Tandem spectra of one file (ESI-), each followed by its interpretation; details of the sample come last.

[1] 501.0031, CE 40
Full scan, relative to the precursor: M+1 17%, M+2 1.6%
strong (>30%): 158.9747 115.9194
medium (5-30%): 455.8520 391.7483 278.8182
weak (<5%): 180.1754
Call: Reads as inorganic or metal-containing ion. Eluted at 0.6 min.

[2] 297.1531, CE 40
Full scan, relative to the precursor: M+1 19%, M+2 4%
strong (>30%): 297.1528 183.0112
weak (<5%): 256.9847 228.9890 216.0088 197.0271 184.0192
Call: C16H25O3S-; most likely C16H26O3S as [M-H]-. No structure assigned. The call may need more than this one scan. Eluted at 4.4 min.
Peaks:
- 297.1528: C16H25O3S- precursor
- 197.0271: C9H9O3S-
- 183.0112: C8H7O3S-

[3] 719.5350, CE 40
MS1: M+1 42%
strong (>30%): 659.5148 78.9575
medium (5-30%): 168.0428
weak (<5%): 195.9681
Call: C38H76N2O8P-; most likely C37H75N2O6P as [M+HCOO]-. No structure assigned. Eluted at 4.5 min.
Peaks:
- 659.5148: C36H72N2O6P- loss of C2H4O2
- 168.0428: C4H11NO4P-

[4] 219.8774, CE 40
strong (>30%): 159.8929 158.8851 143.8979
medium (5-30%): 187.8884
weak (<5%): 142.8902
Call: Reads as inorganic or metal-containing ion. Eluted at 5.9 min.

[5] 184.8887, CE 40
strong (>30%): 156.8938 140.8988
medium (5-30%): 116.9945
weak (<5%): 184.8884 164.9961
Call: Reads as inorganic or metal-containing ion. Eluted at 6.1 min.

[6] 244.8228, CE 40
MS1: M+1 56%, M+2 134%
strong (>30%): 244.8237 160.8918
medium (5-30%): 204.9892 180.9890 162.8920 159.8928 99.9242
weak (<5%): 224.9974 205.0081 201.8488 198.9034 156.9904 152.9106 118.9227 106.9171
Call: Reads as inorganic or metal-containing ion. Eluted at 6.2 min.

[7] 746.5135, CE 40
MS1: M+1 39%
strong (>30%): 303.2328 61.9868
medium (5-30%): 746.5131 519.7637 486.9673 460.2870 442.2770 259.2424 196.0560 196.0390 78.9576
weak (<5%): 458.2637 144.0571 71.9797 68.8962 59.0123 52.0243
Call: Best ion formula, uncertain: C43H73NO7P-. This ion alone may not settle the call. Eluted at 6.4 min.
Peaks:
- 746.5131: C43H73NO7P- precursor
- 303.2328: C20H31O2-
- 259.2424: C19H31-

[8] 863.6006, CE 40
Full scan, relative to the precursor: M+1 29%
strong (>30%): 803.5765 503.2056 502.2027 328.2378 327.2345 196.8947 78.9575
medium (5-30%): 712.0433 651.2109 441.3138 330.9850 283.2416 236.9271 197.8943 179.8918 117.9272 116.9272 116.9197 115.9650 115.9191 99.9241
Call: Composition C49H85NO9P-; not identified further. What was isolated is the M+1 isotope of that ion. Eluted at 7.2 min.

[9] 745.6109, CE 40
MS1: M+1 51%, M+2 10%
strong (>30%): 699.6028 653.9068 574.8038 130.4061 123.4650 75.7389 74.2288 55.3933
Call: Best ion formula, uncertain: C45H81N2O6-. Some main peaks are unassigned, so the spectrum may be mixed. Eluted at 7.4 min.

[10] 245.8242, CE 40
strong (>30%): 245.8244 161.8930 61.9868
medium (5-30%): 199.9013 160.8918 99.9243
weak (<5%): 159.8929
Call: Reads as inorganic or metal-containing ion. Eluted at 7.5 min.

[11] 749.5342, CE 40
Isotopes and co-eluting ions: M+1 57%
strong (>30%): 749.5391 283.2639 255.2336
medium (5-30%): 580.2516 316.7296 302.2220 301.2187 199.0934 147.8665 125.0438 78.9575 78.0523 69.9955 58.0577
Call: Probably PE O-38:6, C43H76NO7P, as [M-H]-. What was isolated is the M+1 isotope of that ion. Eluted at 8.5 min.

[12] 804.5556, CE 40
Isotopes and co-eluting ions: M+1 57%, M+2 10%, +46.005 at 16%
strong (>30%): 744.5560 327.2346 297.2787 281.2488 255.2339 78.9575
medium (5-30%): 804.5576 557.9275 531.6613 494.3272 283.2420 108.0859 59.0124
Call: Best ion formula, uncertain: C46H79NO8P-. Eluted at 9.2 min.

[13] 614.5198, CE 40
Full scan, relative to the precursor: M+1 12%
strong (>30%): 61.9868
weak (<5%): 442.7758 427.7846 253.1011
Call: Reads as inorganic or metal-containing ion. Eluted at 9.7 min.

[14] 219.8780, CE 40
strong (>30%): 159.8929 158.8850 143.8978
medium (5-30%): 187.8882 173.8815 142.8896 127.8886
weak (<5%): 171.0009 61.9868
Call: Reads as inorganic or metal-containing ion. Eluted at 11.0 min.

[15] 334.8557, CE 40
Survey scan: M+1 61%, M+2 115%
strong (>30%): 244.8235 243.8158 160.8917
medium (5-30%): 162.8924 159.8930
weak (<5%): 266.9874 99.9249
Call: Reads as inorganic or metal-containing ion. Eluted at 11.2 min.

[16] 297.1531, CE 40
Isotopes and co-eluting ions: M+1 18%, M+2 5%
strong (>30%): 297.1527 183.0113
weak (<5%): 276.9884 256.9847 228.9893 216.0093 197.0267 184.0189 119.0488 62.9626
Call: Best ion formula, uncertain: C16H25O3S-. The call may need more than this one scan. Eluted at 11.4 min.
Peaks:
- 297.1527: C16H25O3S- precursor
- 197.0267: C9H9O3S-
- 183.0113: C8H7O3S-

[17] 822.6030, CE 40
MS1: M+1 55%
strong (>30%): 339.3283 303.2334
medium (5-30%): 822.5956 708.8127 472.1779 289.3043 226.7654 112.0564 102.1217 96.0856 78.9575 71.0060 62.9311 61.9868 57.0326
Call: C47H85NO8P-; most likely C47H86NO8P as [M-H]-. No structure assigned. Likely class: Glycerophospholipids. A better scan would help confirm this. Eluted at 13.5 min.
Peaks:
- 822.5956: C47H85NO8P- precursor
- 303.2334: C20H31O2-

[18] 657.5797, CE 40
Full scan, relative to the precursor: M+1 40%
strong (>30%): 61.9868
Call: Reads as inorganic or metal-containing ion. Eluted at 13.6 min.

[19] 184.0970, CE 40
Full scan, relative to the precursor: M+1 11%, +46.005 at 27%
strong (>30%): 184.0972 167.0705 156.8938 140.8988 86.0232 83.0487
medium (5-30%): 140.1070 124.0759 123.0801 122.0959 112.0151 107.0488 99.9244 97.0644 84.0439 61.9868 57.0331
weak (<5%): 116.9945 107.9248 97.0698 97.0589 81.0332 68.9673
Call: Neutral losses: NH3 to 167.0705, CO2 to 140.1070. Eluted at 19.0 min.

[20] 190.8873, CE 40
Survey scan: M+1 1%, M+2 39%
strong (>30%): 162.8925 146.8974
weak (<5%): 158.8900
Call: Reads as inorganic or metal-containing ion. Eluted at 19.6 min.

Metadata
Organism or sample type: Mus musculus
Acquired on: Thermo Q Exactive Plus Orbitrap
Study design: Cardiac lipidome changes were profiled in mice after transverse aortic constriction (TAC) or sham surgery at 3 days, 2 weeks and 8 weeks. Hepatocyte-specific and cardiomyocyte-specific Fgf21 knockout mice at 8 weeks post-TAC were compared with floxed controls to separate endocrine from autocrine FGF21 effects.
This injection: treatment: sham surgery (control); time: 8 weeks post-surgery; method: negative ion mode, reversed phase C18; genotype: Fgf21 floxed control (wild type); material: heart
Title: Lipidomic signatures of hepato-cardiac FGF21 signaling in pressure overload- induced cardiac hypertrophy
